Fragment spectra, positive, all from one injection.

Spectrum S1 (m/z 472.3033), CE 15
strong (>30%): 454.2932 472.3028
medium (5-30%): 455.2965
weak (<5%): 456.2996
Best ion formula, uncertain: C26H43NNaO5+. Eluted at 7.2 min.
Fragment ions: 454.2932 = C26H41NNaO4+; 472.3028 = C26H43NNaO5+ precursor
Possible structures for C26H43NO5 [M+Na]+ (probability): glycodeoxycholic acid, CC(CCC(=O)NCC(=O)O)C1CCC2C3CCC4CC(O)CCC4(C)C3CC(O)C12C: 0.30; other: 0.70

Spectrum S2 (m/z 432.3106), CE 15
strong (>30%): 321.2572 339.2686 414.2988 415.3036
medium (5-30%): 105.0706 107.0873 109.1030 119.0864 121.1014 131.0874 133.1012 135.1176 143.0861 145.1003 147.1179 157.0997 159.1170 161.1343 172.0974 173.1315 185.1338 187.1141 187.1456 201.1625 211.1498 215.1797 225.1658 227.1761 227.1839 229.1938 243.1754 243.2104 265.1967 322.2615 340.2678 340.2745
[M+H-H2O]+ of C26H43NO5; best candidate, uncertain: glycodeoxycholic acid, CC(CCC(=O)NCC(=O)O)C1CCC2C3CCC4CC(O)CCC4(C)C3CC(O)C12C. Eluted at 7.2 min.
Fragment ions: 105.0706 = C8H9+; 119.0864 = C9H11+; 121.1014 = C9H13+; 133.1012 = C10H13+; 135.1176 = C10H15+; 143.0861 = C11H11+; 145.1003 = C11H13+; 147.1179 = C11H15+; 159.1170 = C12H15+; 172.0974 = C8H14NO3+; 173.1315 = C13H17+; 185.1338 = C14H17+; 201.1625 = C15H21+; 211.1498 = C16H19+; 215.1797 = C16H23+; 225.1658 = C17H21+; 229.1938 = C17H25+; 243.1754 = C17H23O+; 243.2104 = C18H27+; 321.2572 = C24H33+; 339.2686 = C24H35O+; 414.2988 = C26H40NO3+
Possible structures for C26H43NO5 [M+H-H2O]+ (probability): glycodeoxycholic acid, CC(CCC(=O)NCC(=O)O)C1CCC2C3CCC4CC(O)CCC4(C)C3CC(O)C12C: 0.54; other: 0.46

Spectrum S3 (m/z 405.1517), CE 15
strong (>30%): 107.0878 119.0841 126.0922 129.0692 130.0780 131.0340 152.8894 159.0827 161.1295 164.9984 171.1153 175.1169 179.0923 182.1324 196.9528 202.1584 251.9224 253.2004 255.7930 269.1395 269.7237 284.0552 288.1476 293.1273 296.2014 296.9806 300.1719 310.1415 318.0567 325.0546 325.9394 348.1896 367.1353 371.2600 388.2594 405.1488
Ion formula C19H26NaO8+; adduct and structure open. This scan alone may not settle the call. Some main peaks are unassigned, so the spectrum may be mixed. Eluted at 7.2 min.

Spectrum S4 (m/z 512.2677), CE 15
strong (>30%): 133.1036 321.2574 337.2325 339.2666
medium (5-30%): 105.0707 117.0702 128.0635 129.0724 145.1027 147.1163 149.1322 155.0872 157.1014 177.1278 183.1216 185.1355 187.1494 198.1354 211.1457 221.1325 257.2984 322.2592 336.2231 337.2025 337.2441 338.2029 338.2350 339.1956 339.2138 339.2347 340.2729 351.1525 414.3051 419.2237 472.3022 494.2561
Best ion formula, uncertain: C26H42NO7S+. Eluted at 7.2 min.
Fragment ions: 105.0707 = C8H9+; 117.0702 = C9H9+; 129.0724 = C7H13S+; 133.1036 = C7H17S+; 145.1027 = C11H13+; 147.1163 = C11H15+; 149.1322 = C11H17+; 157.1014 = C12H13+; 177.1278 = C12H17O+; 183.1216 = C11H19S+; 185.1355 = C11H21S+; 187.1494 = C14H19+; 221.1325 = C17H17+; 321.2574 = C24H33+; 336.2231 = C16H34NO4S+; 338.2029 = C15H32NO5S+; 339.2138 = C23H31S+; 339.2666 = C24H35O+; 419.2237 = C24H35O4S+; 494.2561 = C26H40NO6S+

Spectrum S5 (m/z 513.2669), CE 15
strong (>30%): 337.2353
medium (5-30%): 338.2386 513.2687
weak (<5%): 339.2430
Ion C24H42NaO10+, likely [M+Na]+ of C24H42O10; structure open. Eluted at 7.3 min.
Fragment ions: 337.2353 = C18H34NaO4+; 513.2687 = C24H42NaO10+ precursor
Possible structures for C24H42O10 [M+Na]+ (probability): 10-Hydroxy-octadec-12Z-enoate-9-glucuronide, CCCCCC=CCC(O)C(CCCCCCCC(=O)O)OC1OC(C(=O)O)C(O)C(O)C1O: 0.09; 9-Hydroxy-10-O-glucuronoside-12Z-octadecenoate, CCCCCC=CCC(OC1OC(C(=O)O)C(O)C(O)C1O)C(O)CCCCCCCC(=O)O: 0.07; 12-Hydroxy-13-O-glucuronoside-octadec-9Z-enoate, CCCCCC(O)C(CC=CCCCCCCCC(=O)O)OC1OC(C(=O)O)C(O)C(O)C1O: 0.06; 12-O-Glucuronoside-13-hydroxyoctadec-9Z-enoate, CCCCCC(OC1OC(C(=O)O)C(O)C(O)C1O)C(O)CC=CCCCCCCCC(=O)O: 0.06; other: 0.72

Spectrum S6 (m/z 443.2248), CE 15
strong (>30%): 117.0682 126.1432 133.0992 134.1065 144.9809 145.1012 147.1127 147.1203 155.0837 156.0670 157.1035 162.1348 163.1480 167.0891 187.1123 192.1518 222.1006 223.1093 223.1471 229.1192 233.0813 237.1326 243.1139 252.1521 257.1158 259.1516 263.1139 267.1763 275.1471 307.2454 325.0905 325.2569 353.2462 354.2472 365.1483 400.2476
Ion C20H36NaO9+, likely [M+Na]+ of C20H36O9; structure open. This scan alone may not settle the call. Eluted at 7.3 min.
Fragment ions: 145.1012 = C11H13+; 163.1480 = C12H19+; 187.1123 = C13H15O+; 233.0813 = C13H13O4+; 237.1326 = C10H21O6+; 259.1516 = C11H24NaO5+; 263.1139 = C11H19O7+; 267.1763 = C19H23O+

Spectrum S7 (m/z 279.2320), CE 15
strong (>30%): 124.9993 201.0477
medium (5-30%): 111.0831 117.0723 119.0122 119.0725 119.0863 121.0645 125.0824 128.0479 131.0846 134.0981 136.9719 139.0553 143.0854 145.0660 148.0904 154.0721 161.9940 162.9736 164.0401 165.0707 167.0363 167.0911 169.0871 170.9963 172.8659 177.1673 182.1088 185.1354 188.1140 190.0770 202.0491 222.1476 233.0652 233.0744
Best ion formula, uncertain: C18H31O2+. Some main peaks are unassigned, so the spectrum may be mixed. Eluted at 7.3 min.

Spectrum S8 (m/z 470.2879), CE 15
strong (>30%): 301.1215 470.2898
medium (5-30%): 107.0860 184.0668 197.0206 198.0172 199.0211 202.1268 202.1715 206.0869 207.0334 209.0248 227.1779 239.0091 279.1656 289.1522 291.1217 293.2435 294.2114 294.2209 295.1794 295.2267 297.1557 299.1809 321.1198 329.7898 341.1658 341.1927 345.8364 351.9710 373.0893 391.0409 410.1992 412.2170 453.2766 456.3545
Ion formula C26H41NNaO5+; adduct and structure open. This scan alone may not settle the call. Eluted at 7.3 min.

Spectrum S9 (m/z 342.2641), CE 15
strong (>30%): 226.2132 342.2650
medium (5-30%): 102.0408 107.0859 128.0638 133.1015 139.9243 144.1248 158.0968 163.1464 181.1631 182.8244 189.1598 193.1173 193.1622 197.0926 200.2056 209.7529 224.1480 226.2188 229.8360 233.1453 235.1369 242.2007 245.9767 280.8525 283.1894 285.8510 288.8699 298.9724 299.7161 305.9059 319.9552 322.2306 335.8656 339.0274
Ion formula C19H36NO4+; adduct and structure open. This scan alone may not settle the call. Eluted at 7.3 min.

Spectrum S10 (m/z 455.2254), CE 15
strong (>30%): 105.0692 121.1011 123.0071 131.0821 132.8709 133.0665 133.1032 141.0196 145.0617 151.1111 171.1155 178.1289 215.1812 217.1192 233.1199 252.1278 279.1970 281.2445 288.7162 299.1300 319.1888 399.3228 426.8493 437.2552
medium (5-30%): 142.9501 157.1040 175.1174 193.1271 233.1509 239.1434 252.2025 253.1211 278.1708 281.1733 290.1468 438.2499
Fragments with one fitting formula: 121.1011 C9H13+. No confident formula. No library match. Eluted at 7.4 min.

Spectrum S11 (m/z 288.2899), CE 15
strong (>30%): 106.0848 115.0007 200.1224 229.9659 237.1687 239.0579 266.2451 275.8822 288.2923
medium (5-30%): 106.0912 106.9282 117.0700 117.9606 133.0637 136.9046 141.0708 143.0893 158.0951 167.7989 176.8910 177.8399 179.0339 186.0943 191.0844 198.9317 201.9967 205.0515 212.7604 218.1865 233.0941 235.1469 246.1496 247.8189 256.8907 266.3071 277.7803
Best ion formula, uncertain: C17H38NO2+. This scan alone may not settle the call. Some main peaks are unassigned, so the spectrum may be mixed. Eluted at 7.4 min.

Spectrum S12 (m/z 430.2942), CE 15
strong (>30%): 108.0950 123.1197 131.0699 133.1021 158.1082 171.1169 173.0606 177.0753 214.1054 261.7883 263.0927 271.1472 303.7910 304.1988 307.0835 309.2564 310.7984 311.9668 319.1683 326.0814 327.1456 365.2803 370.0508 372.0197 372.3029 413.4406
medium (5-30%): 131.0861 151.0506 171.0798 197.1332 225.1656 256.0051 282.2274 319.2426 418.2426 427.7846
Ion formula C26H40NO4+; adduct and structure open. This scan alone may not settle the call. Some main peaks are unassigned, so the spectrum may be mixed. Eluted at 7.4 min.

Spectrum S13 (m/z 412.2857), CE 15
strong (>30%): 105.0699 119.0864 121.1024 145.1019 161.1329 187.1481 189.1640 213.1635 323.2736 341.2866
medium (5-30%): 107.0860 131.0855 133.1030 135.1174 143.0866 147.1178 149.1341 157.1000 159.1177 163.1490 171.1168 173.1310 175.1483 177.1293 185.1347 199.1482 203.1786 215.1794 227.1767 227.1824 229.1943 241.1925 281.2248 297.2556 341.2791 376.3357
Best ion formula, uncertain: C26H38NO3+. This scan alone may not settle the call. Eluted at 7.4 min.
Fragment ions: 105.0699 = C8H9+; 107.0860 = C8H11+; 119.0864 = C9H11+; 121.1024 = C9H13+; 131.0855 = C10H11+; 135.1174 = C10H15+; 143.0866 = C11H11+; 145.1019 = C11H13+; 147.1178 = C11H15+; 157.1000 = C12H13+; 159.1177 = C12H15+; 161.1329 = C12H17+; 163.1490 = C12H19+; 171.1168 = C13H15+; 175.1483 = C13H19+; 187.1481 = C14H19+; 189.1640 = C14H21+; 199.1482 = C15H19+; 203.1786 = C15H23+; 213.1635 = C16H21+; 215.1794 = C16H23+; 229.1943 = C17H25+; 281.2248 = C21H29+; 297.2556 = C22H33+; 323.2736 = C24H35+; 341.2866 = C24H37O+

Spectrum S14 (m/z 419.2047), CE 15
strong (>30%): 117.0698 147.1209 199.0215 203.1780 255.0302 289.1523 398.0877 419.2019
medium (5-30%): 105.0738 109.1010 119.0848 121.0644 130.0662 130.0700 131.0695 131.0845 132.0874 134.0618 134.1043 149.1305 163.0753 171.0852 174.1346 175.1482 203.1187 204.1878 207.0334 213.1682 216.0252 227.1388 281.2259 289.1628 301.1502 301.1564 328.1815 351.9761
Fragments with one fitting formula: 130.0662 C9H8N+, 117.0698 C9H9+. Commonly read as 130.0662 (indole methylene), though other structures fit. No confident formula. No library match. Eluted at 7.5 min.

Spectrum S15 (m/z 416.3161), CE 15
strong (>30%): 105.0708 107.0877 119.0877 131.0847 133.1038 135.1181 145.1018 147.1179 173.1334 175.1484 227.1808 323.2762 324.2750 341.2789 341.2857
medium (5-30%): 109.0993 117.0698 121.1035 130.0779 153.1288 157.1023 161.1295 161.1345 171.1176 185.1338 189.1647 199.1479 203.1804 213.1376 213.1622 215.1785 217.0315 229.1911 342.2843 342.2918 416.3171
Best ion formula, uncertain: C26H42NO3+. Eluted at 7.5 min.
Fragment ions: 105.0708 = C8H9+; 117.0698 = C9H9+; 131.0847 = C10H11+; 135.1181 = C10H15+; 145.1018 = C11H13+; 147.1179 = C11H15+; 153.1288 = C10H17O+; 157.1023 = C12H13+; 171.1176 = C13H15+; 173.1334 = C13H17+; 175.1484 = C13H19+; 185.1338 = C14H17+; 189.1647 = C14H21+; 199.1479 = C15H19+; 203.1804 = C15H23+; 213.1622 = C16H21+; 215.1785 = C16H23+; 227.1808 = C17H23+; 323.2762 = C24H35+; 341.2857 = C24H37O+; 416.3171 = C26H42NO3+ precursor

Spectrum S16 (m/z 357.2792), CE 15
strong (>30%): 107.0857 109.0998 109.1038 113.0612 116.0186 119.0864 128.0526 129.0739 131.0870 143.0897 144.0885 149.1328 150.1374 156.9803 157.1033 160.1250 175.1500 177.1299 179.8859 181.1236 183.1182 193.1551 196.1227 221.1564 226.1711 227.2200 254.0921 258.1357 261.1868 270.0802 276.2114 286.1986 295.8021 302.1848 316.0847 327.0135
Best ion formula, uncertain: C24H37O2+. Some main peaks are unassigned, so the spectrum may be mixed. Eluted at 7.5 min.

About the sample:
MS platform: Waters SYNAPT G2-S
